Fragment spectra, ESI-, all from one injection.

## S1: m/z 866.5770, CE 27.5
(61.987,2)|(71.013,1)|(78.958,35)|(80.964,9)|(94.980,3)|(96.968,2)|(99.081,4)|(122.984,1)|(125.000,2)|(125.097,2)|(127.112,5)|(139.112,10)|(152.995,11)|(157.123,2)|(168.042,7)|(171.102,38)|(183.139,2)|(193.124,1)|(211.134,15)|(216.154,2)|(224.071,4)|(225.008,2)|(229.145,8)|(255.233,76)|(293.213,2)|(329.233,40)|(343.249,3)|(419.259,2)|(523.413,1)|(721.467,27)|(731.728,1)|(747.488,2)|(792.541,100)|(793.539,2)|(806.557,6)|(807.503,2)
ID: A weak lead: PC 34:1;O3, C42H82NO11P, [M+CH3COO]-. Confidence 0.68.
Peak formulas, by exact mass: 127.112: C8H15O- | 211.134: C12H19O3- | 229.145: C12H21O4- | 255.233: C16H31O2- | 329.233: C18H33O5- | 721.467: C37H70O11P- | 792.541: C41H79NO11P- loss of C3H6O2 | 806.557: C42H81NO11P- loss of C2H4O2

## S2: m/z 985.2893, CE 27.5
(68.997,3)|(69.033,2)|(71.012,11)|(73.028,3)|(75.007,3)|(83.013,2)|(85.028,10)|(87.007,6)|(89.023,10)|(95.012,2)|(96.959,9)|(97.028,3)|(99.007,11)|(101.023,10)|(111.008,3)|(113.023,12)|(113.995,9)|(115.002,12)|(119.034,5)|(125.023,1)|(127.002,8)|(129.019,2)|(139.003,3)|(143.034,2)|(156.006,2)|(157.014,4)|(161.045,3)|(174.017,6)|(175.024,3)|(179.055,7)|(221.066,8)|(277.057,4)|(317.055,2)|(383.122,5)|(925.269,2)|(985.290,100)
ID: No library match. No formula scored well. Precursor loses C2H4O2 to 925.269.

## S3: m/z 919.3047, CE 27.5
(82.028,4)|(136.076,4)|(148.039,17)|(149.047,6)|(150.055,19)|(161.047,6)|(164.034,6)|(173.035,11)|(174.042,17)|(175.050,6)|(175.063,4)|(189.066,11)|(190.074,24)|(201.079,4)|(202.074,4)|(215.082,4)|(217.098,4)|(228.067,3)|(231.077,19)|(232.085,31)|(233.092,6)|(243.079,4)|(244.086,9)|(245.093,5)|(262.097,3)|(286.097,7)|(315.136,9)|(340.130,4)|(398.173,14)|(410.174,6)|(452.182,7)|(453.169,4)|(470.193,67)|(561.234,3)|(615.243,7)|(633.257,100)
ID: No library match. No formula scored well. Fragments with one fitting formula: 174.042 C7H4N5O-, 149.047 C6H5N4O-.

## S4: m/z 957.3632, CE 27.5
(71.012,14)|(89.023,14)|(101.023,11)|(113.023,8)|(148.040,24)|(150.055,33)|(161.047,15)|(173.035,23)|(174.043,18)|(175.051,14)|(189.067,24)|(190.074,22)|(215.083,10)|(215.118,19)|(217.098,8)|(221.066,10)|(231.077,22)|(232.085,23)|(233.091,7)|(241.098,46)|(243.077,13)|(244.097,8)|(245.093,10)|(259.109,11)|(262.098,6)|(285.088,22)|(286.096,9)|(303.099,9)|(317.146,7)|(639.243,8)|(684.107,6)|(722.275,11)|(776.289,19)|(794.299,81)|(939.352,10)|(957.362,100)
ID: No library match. No formula scored well. Fragments with one fitting formula: 174.043 C7H4N5O-, 161.047 C7H5N4O-.

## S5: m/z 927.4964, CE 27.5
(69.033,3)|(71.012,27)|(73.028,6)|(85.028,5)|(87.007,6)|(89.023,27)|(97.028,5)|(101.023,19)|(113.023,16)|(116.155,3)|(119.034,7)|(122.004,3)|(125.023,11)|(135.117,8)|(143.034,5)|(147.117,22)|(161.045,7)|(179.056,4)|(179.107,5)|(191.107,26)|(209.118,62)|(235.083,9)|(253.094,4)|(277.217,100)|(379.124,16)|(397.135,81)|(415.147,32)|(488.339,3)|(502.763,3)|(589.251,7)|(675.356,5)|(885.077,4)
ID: Best ion formula, uncertain: C47H75O18-. Confidence 0.63.
Peak formulas, by exact mass: 179.056: C6H11O6- | 209.118: C12H17O3- | 235.083: C9H15O7- | 277.217: C18H29O2- | 379.124: C15H23O11- | 397.135: C15H25O12- | 415.147: C15H27O13- | 589.251: C27H41O14-

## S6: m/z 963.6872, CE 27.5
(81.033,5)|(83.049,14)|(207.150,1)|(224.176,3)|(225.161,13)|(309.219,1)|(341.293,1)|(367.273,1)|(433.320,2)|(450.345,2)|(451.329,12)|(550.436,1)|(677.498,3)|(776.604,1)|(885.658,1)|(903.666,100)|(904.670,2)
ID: Tentatively O=C1CCCCC(=O)NCCCCCCNC(=O)CCCCC(=O)NCCCCCCNC(=O)CCCCC(=O)NCCCCCCNC(=O)CCCCC(=O)NCCCCCCN1 (C48H88N8O8, [M+CH3COO]-). Confidence 0.68.
Peak formulas, by exact mass: 225.161: C12H21N2O2- | 903.666: C48H87N8O8- loss of C2H4O2
Structure candidates for C48H88N8O8 [M+CH3COO]-, most likely first: 68% O=C1CCCCC(=O)NCCCCCCNC(=O)CCCCC(=O)NCCCCCCNC(=O)CCCCC(=O)NCCCCCCNC(=O)CCCCC(=O)NCCCCCCN1 | 32% none of these

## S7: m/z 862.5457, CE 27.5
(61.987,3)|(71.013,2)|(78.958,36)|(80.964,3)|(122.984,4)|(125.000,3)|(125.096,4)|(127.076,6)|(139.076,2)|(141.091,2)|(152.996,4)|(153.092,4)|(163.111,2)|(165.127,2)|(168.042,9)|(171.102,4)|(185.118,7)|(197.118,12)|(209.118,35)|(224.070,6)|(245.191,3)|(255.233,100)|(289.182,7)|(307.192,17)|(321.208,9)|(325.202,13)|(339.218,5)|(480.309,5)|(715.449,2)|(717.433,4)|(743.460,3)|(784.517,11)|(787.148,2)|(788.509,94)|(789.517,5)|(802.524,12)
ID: Best ion formula, uncertain: C44H81NO13P-. Confidence 0.57.
Peak formulas, by exact mass: 152.996: C3H6O5P- | 185.118: C10H17O3- | 197.118: C11H17O3- | 224.070: C7H15NO5P- | 255.233: C16H31O2- | 289.182: C18H25O3- | 307.192: C18H27O4- | 321.208: C19H29O4- | 325.202: C18H29O5- | 339.218: C19H31O5- | 784.517: C42H75NO10P- loss of C2H6O3 | 788.509: C41H75NO11P- loss of C3H6O2 | 802.524: C42H77NO11P- loss of C2H4O2

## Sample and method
Source given for the study: Physcomitrium patens
Mass spectrometer: Q Exactive
Dataset: Reference metabolome of Physcomitrium patens, several tissues, redundant spectra removed
